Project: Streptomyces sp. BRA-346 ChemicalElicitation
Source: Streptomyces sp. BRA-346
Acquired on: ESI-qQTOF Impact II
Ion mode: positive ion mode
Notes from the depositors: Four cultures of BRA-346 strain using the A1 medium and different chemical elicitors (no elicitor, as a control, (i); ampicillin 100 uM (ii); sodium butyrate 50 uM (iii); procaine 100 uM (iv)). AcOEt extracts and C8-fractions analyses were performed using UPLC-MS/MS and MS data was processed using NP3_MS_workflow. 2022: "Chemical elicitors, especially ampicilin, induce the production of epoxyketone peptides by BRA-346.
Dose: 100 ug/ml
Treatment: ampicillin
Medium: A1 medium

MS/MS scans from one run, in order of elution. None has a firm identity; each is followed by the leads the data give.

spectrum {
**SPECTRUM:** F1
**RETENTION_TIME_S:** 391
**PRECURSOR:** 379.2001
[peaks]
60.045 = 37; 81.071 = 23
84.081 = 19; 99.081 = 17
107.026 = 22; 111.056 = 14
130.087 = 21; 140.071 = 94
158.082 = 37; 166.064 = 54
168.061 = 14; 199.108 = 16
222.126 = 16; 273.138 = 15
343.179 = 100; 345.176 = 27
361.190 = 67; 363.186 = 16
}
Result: Ranked ion formulas (unconfirmed): C21H28N2NaO3+ 0.11. Neutral losses: H2O to 361.190, 2 H2O to 343.179. Small ions: 130.087 C6H12NO2+, 111.056 C5H7N2O+, 99.081 C6H11O+, 84.081 C5H10N+, 81.071 C6H9+, 60.045 C2H6NO+. Commonly read as 84.081 (lysine or pipecolate immonium), though other structures fit.

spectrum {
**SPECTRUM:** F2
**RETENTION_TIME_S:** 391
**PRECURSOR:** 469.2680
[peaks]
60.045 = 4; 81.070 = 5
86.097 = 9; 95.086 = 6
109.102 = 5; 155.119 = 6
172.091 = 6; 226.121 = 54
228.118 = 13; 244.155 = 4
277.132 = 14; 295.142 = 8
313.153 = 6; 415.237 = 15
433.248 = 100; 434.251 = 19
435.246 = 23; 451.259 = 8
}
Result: Neutral losses: 2 H2O to 433.248, 3 H2O to 415.237. Small ions: 155.119 C8H15N2O+, 109.102 C8H13+, 95.086 C7H11+, 86.097 C5H12N+.

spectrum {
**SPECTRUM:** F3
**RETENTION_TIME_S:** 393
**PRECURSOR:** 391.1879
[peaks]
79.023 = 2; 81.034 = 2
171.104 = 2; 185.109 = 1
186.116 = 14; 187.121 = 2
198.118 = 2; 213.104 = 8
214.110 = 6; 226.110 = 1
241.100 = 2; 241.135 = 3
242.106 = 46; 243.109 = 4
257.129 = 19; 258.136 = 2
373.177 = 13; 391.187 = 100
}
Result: Neutral losses: H2O to 373.177.

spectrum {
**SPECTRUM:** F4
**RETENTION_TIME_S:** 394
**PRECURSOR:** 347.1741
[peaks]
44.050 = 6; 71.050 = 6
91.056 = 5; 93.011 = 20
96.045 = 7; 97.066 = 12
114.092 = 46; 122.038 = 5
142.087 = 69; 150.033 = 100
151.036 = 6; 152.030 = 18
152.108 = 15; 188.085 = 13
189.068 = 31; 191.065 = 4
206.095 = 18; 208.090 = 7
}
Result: Small ions: 152.108 C9H14NO+, 142.087 C7H12NO2+, 114.092 C6H12NO+, 97.066 C6H9O+, 96.045 C5H6NO+, 71.050 C4H7O+, 44.050 C2H6N+.

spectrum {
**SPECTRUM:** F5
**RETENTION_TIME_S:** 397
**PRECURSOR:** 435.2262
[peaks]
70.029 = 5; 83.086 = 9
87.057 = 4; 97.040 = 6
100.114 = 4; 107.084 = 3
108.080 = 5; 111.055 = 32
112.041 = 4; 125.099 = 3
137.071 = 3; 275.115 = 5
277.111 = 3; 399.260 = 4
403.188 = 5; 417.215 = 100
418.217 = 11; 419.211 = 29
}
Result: Ranked ion formulas (unconfirmed): C24H32N2NaO4+ 0.16. Small ions: 111.055 C5H7N2O+, 97.040 C4H5N2O+, 83.086 C6H11+.

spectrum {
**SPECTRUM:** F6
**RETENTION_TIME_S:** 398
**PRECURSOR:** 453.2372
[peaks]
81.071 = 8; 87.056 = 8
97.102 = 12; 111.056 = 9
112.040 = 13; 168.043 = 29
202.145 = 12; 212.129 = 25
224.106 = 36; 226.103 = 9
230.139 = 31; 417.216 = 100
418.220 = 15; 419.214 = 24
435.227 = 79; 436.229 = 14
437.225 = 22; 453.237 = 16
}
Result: Neutral losses: H2O to 435.227, 2 H2O to 417.216. Small ions: 112.040 C5H6NO2+, 111.056 C5H7N2O+, 97.102 C7H13+, 87.056 C3H7N2O+, 81.071 C6H9+.

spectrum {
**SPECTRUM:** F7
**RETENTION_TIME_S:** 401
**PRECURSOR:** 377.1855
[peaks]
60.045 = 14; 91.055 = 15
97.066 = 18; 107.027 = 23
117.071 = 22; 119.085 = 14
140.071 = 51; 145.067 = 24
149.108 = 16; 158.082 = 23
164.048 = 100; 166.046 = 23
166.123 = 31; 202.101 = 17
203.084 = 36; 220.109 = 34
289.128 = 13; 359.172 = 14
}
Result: Small ions: 149.108 C9H13N2+, 119.085 C9H11+, 117.071 C9H9+, 91.055 C7H7+, 60.045 C2H6NO+. Commonly read as 91.055 (benzyl or tropylium), though other structures fit.

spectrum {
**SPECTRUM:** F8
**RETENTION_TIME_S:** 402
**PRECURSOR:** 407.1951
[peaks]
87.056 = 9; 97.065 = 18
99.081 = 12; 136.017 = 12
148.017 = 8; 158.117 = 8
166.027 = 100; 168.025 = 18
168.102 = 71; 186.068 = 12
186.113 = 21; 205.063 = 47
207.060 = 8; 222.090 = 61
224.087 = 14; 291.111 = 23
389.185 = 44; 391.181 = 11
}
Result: Neutral losses: H2O to 389.185. Small ions: 97.065 C6H9O+, 87.056 C3H7N2O+.
